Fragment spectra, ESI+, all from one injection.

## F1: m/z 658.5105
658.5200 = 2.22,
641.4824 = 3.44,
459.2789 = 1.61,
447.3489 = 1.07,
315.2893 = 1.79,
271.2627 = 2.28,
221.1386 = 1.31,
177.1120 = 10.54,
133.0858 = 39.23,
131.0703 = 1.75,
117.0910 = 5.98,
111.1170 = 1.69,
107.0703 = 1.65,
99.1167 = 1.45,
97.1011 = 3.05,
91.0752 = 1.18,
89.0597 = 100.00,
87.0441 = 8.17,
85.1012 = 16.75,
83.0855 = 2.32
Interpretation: Tentatively C13-Alcohol-10-ethoxylate, CCCCCCCCCCCCCOCCOCCOCCOCCOCCOCCOCCOCCOCCOCCO or a related isomer (C33H68O11, [M+NH4]+). (p = 0.52). RT 411 s.
Assigned peaks: 177.1120 C8H17O4+; 133.0858 C6H13O3+; 117.0910 C6H13O2+; 89.0597 C4H9O2+; 87.0441 C4H7O2+; 85.1012 C6H13+
Structure candidates for C33H68O11 [M+NH4]+, most likely first: C13-Alcohol-10-ethoxylate, CCCCCCCCCCCCCOCCOCCOCCOCCOCCOCCOCCOCCOCCOCCO, p=41%; CC(C)CCCCCCCCCCOCCOCCOCCOCCOCCOCCOCCOCCOCCOCCO, p=5%; not listed, p=54%

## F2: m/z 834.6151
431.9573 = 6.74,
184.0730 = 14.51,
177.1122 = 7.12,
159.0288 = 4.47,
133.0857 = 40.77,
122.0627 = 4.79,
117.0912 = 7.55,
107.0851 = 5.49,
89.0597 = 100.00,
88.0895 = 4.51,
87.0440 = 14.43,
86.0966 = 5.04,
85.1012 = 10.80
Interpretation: Tentatively CCCCCCCCCCCCCOCCOCCOCCOCCOCCOCCOCCOCCOCCOCCOCCOCCOCCOCCO or a related isomer (C41H84O15, [M+NH4]+). (p = 0.50). RT 407 s.
Assigned peaks: 184.0730 C9H12O4+•; 177.1122 C8H17O4+; 159.0288 C6H7O5+; 133.0857 C6H13O3+; 117.0912 C6H13O2+; 107.0851 C8H11+; 89.0597 C4H9O2+; 87.0440 C4H7O2+; 85.1012 C6H13+
Structure candidates for C41H84O15 [M+NH4]+, most likely first: CCCCCCCCCCCCCOCCOCCOCCOCCOCCOCCOCCOCCOCCOCCOCCOCCOCCOCCO, p=37%; CC(C)CCCCCCCCCCOCCOCCOCCOCCOCCOCCOCCOCCOCCOCCOCCOCCOCCOCCO, p=5%; not listed, p=58%

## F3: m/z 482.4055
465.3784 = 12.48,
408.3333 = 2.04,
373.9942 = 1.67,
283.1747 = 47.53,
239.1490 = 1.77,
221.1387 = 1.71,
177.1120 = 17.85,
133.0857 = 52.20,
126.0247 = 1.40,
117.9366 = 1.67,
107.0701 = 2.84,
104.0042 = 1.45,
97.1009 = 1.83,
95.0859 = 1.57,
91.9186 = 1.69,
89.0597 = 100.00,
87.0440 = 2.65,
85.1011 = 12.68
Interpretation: Ion C25H56NO7+, likely [M+NH4]+ of C25H52O7; structure open. (p = 0.87). RT 410 s.
Assigned peaks: 465.3784 C25H53O7+ loss of NH3; 283.1747 C12H27O7+ loss of C13H29N; 85.1011 C6H13+
Structure candidates for C25H52O7 [M+NH4]+, most likely first: CCCCCCCCCCCCCOCCOCCOCCOCCOCCOCCO, p=27%; CCCCCCCCCCCC(C)OCCOCCOCCOCCOCCOCCO (in silico), p=8%; not listed, p=65%

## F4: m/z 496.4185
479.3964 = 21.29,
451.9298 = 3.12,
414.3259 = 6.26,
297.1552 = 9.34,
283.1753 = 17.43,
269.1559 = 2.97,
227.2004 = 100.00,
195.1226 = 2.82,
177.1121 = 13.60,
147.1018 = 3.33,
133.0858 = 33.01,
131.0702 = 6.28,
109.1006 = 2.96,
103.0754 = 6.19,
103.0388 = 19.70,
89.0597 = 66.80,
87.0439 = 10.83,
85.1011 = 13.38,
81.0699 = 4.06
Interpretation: Tentatively 3,6,9,12,15,18-Hexaoxadotriacontan-1-ol, CCCCCCCCCCCCCCOCCOCCOCCOCCOCCOCCO or a related isomer (C26H54O7, [M+NH4]+). (p = 0.51). RT 409 s.
Assigned peaks: 283.1753 C12H27O7+; 227.2004 C14H27O2+; 131.0702 C6H11O3+; 103.0754 C5H11O2+; 103.0388 C4H7O3+; 87.0439 C4H7O2+; 85.1011 C6H13+; 81.0699 C6H9+
Structure candidates for C26H54O7 [M+NH4]+, most likely first: 3,6,9,12,15,18-Hexaoxadotriacontan-1-ol, CCCCCCCCCCCCCCOCCOCCOCCOCCOCCOCCO, p=41%; not listed, p=59%

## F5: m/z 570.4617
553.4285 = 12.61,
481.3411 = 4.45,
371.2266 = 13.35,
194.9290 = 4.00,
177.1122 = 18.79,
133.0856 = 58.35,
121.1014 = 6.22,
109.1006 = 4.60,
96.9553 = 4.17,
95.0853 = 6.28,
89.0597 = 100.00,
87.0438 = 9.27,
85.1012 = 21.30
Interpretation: Low-mass fragments fit 133.0856 C6H13O3+, 121.1014 C9H13+, 95.0853 C7H11+, 89.0597 C4H9O2+, 87.0438 C4H7O2+, 85.1012 C6H13+. No confident formula. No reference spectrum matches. RT 404 s.

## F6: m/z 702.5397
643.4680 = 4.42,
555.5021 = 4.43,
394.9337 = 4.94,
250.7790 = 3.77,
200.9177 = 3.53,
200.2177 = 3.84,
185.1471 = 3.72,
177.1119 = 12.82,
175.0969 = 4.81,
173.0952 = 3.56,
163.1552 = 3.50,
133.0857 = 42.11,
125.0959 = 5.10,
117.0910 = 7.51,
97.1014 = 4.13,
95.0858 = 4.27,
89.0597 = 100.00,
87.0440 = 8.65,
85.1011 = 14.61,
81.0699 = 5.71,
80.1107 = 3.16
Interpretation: Ion C35H76NO12+, likely [M+NH4]+ of C35H72O12; structure open. (p = 0.77). RT 412 s.
Assigned peaks: 177.1119 C8H17O4+; 175.0969 C8H15O4+; 133.0857 C6H13O3+; 125.0959 C8H13O+; 117.0910 C6H13O2+; 97.1014 C7H13+; 95.0858 C7H11+; 89.0597 C4H9O2+; 87.0440 C4H7O2+; 85.1011 C6H13+; 81.0699 C6H9+
Structure candidates for C35H72O12 [M+NH4]+, most likely first: CCCCCCCCCCCCCOCCOCCOCCOCCOCCOCCOCCOCCOCCOCCOCCO, p=47%; CC(C)CCCCCCCCCCOCCOCCOCCOCCOCCOCCOCCOCCOCCOCCOCCO, p=4%; not listed, p=49%

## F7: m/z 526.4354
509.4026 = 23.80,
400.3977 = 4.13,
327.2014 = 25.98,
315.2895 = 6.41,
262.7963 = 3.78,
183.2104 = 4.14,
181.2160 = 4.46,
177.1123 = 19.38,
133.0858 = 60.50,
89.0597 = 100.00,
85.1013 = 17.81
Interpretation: Low-mass fragments fit 133.0858 C6H13O3+, 89.0597 C4H9O2+, 85.1013 C6H13+. No confident formula. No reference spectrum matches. RT 405 s.

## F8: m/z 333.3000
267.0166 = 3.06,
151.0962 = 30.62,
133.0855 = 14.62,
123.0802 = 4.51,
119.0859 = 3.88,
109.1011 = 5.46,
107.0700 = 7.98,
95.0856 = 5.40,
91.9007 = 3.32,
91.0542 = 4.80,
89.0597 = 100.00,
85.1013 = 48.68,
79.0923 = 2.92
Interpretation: Tentatively 2-[2-(2-tridecoxyethoxy)ethoxy]ethanol, CCCCCCCCCCCCCOCCOCCOCCO or a related isomer (C19H40O4, [M+H]+). Likely class: Organooxygen compounds. (p = 0.61). RT 402 s.
Assigned peaks: 151.0962 C6H15O4+ loss of C13H26; 123.0802 C8H11O+; 109.1011 C8H13+; 107.0700 C4H11O3+; 95.0856 C7H11+; 91.0542 C7H7+; 85.1013 C6H13+
Structure candidates for C19H40O4 [M+H]+, most likely first: 2-[2-(2-tridecoxyethoxy)ethoxy]ethanol, CCCCCCCCCCCCCOCCOCCOCCO, p=61%; 2-[2-[2-(11-methyldodecoxy)ethoxy]ethoxy]ethanol, CC(C)CCCCCCCCCCOCCOCCOCCO, p=4%; not listed, p=35%

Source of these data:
Species named by the depositors: Homo sapiens
Acquired on: Q Exactive
Run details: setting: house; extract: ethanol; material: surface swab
Project: Homechem LCMS data
